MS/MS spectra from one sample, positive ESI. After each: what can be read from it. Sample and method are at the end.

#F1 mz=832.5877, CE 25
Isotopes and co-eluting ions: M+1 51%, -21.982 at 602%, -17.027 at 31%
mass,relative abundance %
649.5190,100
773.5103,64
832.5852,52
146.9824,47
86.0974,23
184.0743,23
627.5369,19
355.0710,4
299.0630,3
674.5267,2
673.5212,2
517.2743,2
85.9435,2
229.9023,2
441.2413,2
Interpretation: The ion is C46H84NNaO8P+. Elutes at 9.8 min.

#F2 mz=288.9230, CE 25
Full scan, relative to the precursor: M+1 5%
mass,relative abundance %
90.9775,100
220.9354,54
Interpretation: Reads as inorganic or metal-containing ion. Estimated probability 0.65. Elutes at 9.8 min.

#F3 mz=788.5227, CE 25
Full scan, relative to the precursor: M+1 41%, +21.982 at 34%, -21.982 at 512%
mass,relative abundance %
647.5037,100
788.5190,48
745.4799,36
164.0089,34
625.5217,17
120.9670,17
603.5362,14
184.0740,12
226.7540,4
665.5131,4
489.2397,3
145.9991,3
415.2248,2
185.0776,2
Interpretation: Best ion formula, uncertain: C43H76NNaO8P+. Elutes at 9.9 min.

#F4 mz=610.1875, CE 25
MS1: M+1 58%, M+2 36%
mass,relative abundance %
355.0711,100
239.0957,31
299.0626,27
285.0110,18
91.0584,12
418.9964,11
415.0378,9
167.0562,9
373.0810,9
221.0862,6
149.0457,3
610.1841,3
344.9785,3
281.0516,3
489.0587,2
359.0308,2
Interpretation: Reads as siloxane background ion. Estimated probability 0.95. Elutes at 9.9 min.

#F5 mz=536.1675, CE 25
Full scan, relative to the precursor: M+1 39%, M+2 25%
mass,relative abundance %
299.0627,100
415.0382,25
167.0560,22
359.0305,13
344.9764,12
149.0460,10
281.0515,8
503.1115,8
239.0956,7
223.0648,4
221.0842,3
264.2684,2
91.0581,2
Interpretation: Reads as siloxane background ion. Estimated probability 0.95. Elutes at 9.9 min.

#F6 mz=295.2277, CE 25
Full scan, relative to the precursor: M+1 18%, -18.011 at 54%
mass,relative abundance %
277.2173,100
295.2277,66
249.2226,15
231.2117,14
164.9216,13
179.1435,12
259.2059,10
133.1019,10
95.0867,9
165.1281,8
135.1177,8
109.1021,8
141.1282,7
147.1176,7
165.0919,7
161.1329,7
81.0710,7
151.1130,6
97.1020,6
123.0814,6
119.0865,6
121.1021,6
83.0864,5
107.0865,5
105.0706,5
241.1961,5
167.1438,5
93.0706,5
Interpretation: Ion C18H31O3+, likely [M+H]+ of C18H30O3; structure open. Elutes at 9.9 min.

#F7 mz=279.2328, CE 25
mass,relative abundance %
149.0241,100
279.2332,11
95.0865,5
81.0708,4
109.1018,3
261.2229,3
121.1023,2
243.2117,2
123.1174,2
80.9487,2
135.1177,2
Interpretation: The ion is C18H31O2+. Much of the strong signal is not assigned to this ion. The spectrum may be mixed. Elutes at 9.9 min.

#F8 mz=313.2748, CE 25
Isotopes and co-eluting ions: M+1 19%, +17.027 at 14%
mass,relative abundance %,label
313.2751,100,C19H37O3+ precursor
271.2274,52,
95.0864,28,C7H11+
109.1021,23,C8H13+
83.0866,20,C6H11+
81.0710,20,C6H9+
97.1022,17,C7H13+
295.2309,16,
277.2169,13,
217.1957,13,
123.1174,13,C9H15+
85.1020,12,C6H13+
135.1177,10,C10H15+
147.1180,10,C11H15+
111.1176,10,C8H15+
90.9776,9,
253.2178,9,C16H29O2+ loss of C3H8O
121.1015,9,C9H13+
235.2068,8,C16H27O+ loss of C3H10O2
225.2224,8,C15H29O+ loss of C4H8O2
271.1938,8,
107.0862,7,C8H11+
137.1333,7,C10H17+
141.1279,6,C9H17O+
93.0707,6,C7H9+
299.2596,6,C18H35O3+ loss of CH2
179.1437,6,
257.2468,5,
Interpretation: The ion is C19H37O3+. Estimated probability 0.99. Elutes at 9.9 min.

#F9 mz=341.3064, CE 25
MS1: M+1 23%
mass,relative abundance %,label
299.2592,100,
341.3097,61,C21H41O3+ precursor
263.2374,40,
97.1022,38,C7H13+
95.0865,35,C7H11+
81.0709,34,C6H9+
83.0864,31,C6H11+
245.2273,31,
109.1022,28,C8H13+
281.2485,27,
111.1176,22,C8H15+
141.1280,22,C9H17O+
123.1179,15,C9H15+
155.1439,15,C10H19O+
253.2515,15,
90.9773,14,
149.1332,14,C11H17+
85.1019,13,C6H13+
175.1497,12,C13H19+
147.1177,12,C11H15+
137.1336,12,C10H17+
161.1336,12,C12H17+
121.1019,10,C9H13+
135.1184,10,C10H15+
133.1020,9,C10H13+
Interpretation: The ion is C21H41O3+. Possibly formed in the source. Estimated probability 0.99. Elutes at 9.9 min.

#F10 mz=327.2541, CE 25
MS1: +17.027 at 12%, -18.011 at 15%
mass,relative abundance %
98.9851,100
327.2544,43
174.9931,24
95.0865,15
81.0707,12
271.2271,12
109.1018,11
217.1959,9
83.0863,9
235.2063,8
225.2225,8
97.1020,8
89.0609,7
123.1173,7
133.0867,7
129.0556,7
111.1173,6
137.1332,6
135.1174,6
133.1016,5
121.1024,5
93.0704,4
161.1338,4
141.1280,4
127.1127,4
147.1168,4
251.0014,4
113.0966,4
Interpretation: The ion is C19H35O4+. This scan alone may not settle the call. Elutes at 9.9 min.

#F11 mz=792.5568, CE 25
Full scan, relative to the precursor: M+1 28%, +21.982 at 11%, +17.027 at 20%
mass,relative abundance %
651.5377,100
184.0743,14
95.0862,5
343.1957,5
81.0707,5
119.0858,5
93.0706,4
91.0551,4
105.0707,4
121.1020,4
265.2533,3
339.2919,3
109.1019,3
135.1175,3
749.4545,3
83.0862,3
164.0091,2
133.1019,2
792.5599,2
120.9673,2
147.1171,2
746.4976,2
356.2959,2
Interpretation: The ion is C45H79NO8P+. Elutes at 9.9 min.

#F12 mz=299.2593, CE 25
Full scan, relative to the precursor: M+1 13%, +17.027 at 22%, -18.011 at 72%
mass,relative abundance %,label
95.0864,100,C7H11+
97.1021,81,C7H13+
245.2273,71,
81.0710,71,C6H9+
83.0866,68,C6H11+
109.1020,65,C8H13+
263.2365,53,
111.1177,51,C8H15+
123.1176,37,C9H15+
257.1756,36,
299.2593,36,C18H35O3+ precursor
141.1282,36,C9H17O+
121.1019,34,C9H13+
155.1435,34,C10H19O+
253.2540,33,C17H33O+ loss of CH2O2
107.0863,30,C8H11+
133.1021,27,C10H13+
175.1488,26,
163.1491,26,C12H19+
135.1171,24,C10H15+
147.1173,24,C11H15+
137.1328,24,C10H17+
151.1130,24,C10H15O+
161.1329,23,C12H17+
164.9216,22,
193.1591,22,
119.0859,20,C9H11+
149.1328,19,C11H17+
Interpretation: Ion C18H35O3+, likely [M+H]+ of C18H34O3; structure open. Estimated probability 0.79. Elutes at 9.9 min.
Structure candidates for C18H34O3 [M+H]+, most likely first: FA 18:1+1O, CCCCCCCCC1OC1CCCCCCCC(=O)O (11%); 10-Oxooctadecanoic acid, CCCCCCCCC(=O)CCCCCCCCC(=O)O (5%); 12-Oxooctadecanoic acid, CCCCCCC(=O)CCCCCCCCCCC(=O)O (4%); other (80%)

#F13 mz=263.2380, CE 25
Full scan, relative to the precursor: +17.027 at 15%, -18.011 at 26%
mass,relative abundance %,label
263.2383,100,C18H31O+ precursor
245.2274,68,
95.0865,30,C7H11+
109.1021,28,C8H13+
81.0708,24,C6H9+
135.1181,15,C10H15+
147.1174,15,C11H15+
133.1023,14,C10H13+
121.1021,13,C9H13+
161.1329,13,C12H17+
123.1175,12,C9H15+
164.9217,12,
149.1338,12,C11H17+
175.1490,10,C13H19+ loss of C5H12O
119.0863,10,C9H11+
107.0867,9,C8H11+
163.1489,9,C12H19+
83.0866,8,C6H11+
80.9488,8,
217.1966,8,C16H25+ loss of C2H6O
97.1024,8,C7H13+
93.0710,6,C7H9+
105.0707,6,C8H9+
165.1647,6,C12H21+ loss of C6H10O
189.1652,5,C14H21+ loss of C4H10O
79.0549,5,C6H7+
165.1284,5,C11H17O+ loss of C7H14
165.0913,4,
Interpretation: The ion is C18H31O+. Estimated probability 1.00. Elutes at 9.9 min.

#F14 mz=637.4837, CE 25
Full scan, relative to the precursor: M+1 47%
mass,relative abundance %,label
637.4834,100,C39H66NaO5+ precursor
337.2740,3,C19H38NaO3+
359.2549,2,
301.2172,2,C18H30NaO2+
357.2421,1,C21H34NaO3+
Interpretation: Ion C39H66NaO5+, likely [M+Na]+ of C39H66O5; structure open. Likely class: Glycerolipids. Estimated probability 0.82. Elutes at 10.0 min.

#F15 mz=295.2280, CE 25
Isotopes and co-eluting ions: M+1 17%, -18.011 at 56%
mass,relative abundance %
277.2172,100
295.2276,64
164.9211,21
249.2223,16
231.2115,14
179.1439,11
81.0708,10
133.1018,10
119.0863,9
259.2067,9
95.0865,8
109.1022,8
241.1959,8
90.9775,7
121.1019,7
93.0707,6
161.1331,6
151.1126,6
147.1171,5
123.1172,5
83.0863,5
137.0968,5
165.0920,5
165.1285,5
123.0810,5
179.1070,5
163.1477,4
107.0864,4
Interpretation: The ion is C18H31O3+. Elutes at 10.0 min.

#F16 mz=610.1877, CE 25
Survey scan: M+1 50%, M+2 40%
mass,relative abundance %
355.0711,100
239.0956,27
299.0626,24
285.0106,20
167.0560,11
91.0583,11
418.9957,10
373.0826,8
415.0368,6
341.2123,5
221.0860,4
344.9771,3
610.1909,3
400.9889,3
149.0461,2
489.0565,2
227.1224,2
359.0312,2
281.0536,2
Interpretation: Reads as siloxane background ion. Estimated probability 0.95. Elutes at 10.0 min.

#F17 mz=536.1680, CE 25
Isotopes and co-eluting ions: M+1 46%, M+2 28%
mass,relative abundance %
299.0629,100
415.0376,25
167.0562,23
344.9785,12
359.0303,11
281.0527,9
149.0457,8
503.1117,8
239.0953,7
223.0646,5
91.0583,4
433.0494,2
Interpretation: Reads as siloxane background ion. Estimated probability 0.95. Elutes at 10.0 min.

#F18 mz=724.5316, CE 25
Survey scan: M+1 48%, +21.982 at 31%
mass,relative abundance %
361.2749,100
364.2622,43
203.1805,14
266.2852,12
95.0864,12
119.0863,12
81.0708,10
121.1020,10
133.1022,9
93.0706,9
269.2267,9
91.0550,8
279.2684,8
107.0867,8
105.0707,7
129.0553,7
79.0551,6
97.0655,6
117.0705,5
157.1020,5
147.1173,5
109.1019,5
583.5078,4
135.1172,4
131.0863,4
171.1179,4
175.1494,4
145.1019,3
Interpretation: The ion is C41H75NO7P+. Elutes at 10.0 min.

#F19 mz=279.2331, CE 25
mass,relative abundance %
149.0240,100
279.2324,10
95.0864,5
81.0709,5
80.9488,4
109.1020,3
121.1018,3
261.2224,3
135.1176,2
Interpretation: The ion is C18H31O2+. Much of the strong signal is not assigned to this ion. The spectrum may be mixed. Elutes at 10.0 min.

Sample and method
Organism or sample type: Mus musculus
Acquired on: Thermo Q Exactive Plus Orbitrap
Genotype: LBP overexpression knock-in (LBP KI/KI)
Method: positive mode, reversed phase C18
Time: 16 weeks
Treatment: normal diet
Material: liver
Run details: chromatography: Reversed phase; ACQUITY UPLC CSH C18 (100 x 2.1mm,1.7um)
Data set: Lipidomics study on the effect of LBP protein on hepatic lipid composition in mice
